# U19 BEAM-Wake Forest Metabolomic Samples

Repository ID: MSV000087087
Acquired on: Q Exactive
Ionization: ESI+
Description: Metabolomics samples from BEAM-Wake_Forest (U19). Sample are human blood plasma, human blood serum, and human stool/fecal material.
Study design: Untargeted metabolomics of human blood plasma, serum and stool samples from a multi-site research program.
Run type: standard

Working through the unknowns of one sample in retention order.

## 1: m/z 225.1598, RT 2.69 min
strong (>30%): 180.102 [C10H14NO2+]
medium (5-30%): 90.977 181.106
weak (<5%): 158.964 161.970 162.091
Interpretation: Ion C12H21N2O2+, likely [M+H]+ of C12H20N2O2; structure open.
Structure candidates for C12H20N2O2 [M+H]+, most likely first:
  2,5-bis[(dimethylamino)methyl]benzene-1,4-diol, CN(C)Cc1cc(O)c(CN(C)C)cc1O: 0.10
  something else: 0.90

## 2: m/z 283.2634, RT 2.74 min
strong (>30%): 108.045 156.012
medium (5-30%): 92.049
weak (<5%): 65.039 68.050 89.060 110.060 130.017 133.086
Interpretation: Ion formula C18H35O2+; adduct and structure open. A better scan would help confirm this. Much of the strong signal is not assigned to this ion.

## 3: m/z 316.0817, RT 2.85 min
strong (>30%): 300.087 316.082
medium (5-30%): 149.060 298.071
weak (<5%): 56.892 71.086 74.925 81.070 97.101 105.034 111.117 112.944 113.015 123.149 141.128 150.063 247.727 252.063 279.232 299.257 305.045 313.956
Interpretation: Tentative composition C16H14NO6+.
